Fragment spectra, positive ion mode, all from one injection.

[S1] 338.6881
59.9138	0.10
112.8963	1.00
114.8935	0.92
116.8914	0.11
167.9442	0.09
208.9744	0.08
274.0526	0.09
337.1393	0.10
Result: Likely inorganic or metal-containing ion. A better scan would help confirm this. Estimated probability 0.78. Observed at 46 s. CE 35.

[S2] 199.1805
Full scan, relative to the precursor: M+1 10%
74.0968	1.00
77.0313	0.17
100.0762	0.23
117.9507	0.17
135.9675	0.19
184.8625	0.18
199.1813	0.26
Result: Ion C11H23N2O+, likely [M+H]+ of C11H22N2O; structure open. Likely class: Organic carbonic acids and derivatives. A better scan would help confirm this. Estimated probability 0.89. Observed at 48 s. CE 35.
Candidates for C11H22N2O [M+H]+, with the chance of each: 3-cyclohexyl-1,1-diethylurea, CCN(CC)C(=O)NC1CCCCC1 0.18 | not listed 0.82

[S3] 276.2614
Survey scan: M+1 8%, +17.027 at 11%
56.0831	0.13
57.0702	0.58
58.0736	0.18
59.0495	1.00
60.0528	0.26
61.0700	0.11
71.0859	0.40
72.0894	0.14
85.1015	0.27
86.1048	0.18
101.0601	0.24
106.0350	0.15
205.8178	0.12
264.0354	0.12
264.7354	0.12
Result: Ion C16H35O3+, likely [M+H]+ of C16H34O3; structure open. The selected precursor is its M+1 isotope peak. Estimated probability 0.91. Observed at 50 s. CE 35.

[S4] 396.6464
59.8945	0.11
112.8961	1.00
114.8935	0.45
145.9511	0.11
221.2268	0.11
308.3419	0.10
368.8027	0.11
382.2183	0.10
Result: Likely inorganic or metal-containing ion. Estimated probability 0.65. Observed at 48 s. CE 35.

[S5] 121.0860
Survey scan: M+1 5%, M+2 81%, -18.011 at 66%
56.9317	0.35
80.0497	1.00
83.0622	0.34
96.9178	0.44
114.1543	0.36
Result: Ion C5H13O3+, likely [M+H]+ of C5H12O3; structure open. Some main peaks are unassigned, so the spectrum may be mixed. Observed at 46 s. CE 35.

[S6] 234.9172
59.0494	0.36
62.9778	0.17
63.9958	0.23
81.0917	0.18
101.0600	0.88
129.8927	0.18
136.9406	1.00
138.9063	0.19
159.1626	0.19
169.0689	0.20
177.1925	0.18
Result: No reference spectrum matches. No confident formula. Losses from the precursor: H3PO4 to 136.9406. The spectrum may be mixed. Observed at 46 s. CE 35.

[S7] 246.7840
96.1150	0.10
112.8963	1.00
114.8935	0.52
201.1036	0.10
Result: Likely inorganic or metal-containing ion. A better scan would help confirm this. Estimated probability 0.78. Observed at 43 s. CE 35.

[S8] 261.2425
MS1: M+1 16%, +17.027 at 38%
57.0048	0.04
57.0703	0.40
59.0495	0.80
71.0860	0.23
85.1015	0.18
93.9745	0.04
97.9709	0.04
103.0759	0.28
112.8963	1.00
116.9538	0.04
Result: Ion C15H33O3+, likely [M+H]+ of C15H32O3; structure open. Likely class: Organooxygen compounds. Estimated probability 0.96. Observed at 44 s. CE 35.
Candidates for C15H32O3 [M+H]+, with the chance of each: 1-[2-(2-methoxyethoxy)ethoxy]decane, CCCCCCCCCCOCCOCCOC 0.45 | not listed 0.55

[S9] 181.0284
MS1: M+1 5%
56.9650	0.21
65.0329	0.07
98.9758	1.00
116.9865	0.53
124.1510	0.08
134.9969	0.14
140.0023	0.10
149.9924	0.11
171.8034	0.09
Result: Likely inorganic or metal-containing ion. Estimated probability 0.80. Observed at 47 s. CE 35.

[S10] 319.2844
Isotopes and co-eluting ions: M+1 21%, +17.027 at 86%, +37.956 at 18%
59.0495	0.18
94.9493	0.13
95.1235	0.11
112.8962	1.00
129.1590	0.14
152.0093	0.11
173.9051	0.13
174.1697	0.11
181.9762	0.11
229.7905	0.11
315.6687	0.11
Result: Ion formula C18H39O4+; adduct and structure open. A better scan would help confirm this. Some main peaks are unassigned, so the spectrum may be mixed. Observed at 48 s. CE 35.

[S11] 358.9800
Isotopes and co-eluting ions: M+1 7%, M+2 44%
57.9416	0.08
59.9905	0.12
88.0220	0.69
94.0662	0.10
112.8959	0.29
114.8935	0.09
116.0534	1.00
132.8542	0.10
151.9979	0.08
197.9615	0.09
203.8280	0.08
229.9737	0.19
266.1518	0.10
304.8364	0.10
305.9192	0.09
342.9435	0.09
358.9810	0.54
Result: Probably not a sample metabolite as such: aluminium adduct ion, AlC15H8O7S+. Estimated probability 0.62. Observed at 46 s. CE 35.

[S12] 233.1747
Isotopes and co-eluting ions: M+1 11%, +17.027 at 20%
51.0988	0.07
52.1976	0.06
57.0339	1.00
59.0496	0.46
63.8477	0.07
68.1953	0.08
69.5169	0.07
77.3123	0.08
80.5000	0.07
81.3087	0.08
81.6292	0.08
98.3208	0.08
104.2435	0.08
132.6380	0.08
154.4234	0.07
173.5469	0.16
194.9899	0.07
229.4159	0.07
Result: Ion formula C12H25O4+; adduct and structure open. Estimated probability 0.97. Observed at 49 s. CE 35.

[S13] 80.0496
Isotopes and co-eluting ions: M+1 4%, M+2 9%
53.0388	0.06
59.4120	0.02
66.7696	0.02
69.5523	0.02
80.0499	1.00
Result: Ion formula C5H6N+; adduct and structure open. A better scan would help confirm this. Estimated probability 0.98. Observed at 49 s. CE 35.

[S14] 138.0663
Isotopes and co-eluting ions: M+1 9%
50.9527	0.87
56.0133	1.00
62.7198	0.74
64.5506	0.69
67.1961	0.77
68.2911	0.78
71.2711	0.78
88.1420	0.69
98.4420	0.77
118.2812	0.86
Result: Ion formula C6H8N3O+; adduct and structure open. A better scan would help confirm this. Some main peaks are unassigned, so the spectrum may be mixed. Observed at 46 s. CE 35.

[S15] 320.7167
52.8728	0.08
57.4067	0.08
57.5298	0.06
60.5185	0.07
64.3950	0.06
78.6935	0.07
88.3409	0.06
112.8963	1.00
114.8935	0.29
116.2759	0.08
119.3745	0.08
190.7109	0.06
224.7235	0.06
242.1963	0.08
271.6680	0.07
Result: Likely inorganic or metal-containing ion. A better scan would help confirm this. Estimated probability 0.78. Observed at 48 s. CE 35.

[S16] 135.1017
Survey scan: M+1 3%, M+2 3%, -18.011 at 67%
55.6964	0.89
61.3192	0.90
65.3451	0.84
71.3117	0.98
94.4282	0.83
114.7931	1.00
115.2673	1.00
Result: Ion formula probably C6H15O3+. A better scan would help confirm this. Some main peaks are unassigned, so the spectrum may be mixed. Observed at 45 s. CE 35.

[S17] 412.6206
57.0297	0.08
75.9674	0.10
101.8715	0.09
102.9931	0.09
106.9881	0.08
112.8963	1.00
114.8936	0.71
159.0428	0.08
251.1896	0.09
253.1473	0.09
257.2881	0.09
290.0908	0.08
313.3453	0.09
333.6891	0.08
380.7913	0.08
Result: Likely inorganic or metal-containing ion. A better scan would help confirm this. Estimated probability 0.78. Observed at 48 s. CE 35.

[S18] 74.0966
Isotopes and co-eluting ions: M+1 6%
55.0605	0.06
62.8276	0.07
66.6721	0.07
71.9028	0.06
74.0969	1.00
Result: Ion formula probably C4H12N+. Possibly formed in the source. Observed at 45 s. CE 35.

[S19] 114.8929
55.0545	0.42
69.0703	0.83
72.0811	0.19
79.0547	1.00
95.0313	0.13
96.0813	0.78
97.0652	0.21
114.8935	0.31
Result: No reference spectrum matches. No confident formula. Observed at 44 s. CE 35.

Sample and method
Species: Vibrio cholerae
Instrument: Thermo Fusion Orbitrap
Run details: method: hilic pos; strain: N16961 background; material: bacterial cells; factor: mutanat; sample source: Bacterial origin
Study: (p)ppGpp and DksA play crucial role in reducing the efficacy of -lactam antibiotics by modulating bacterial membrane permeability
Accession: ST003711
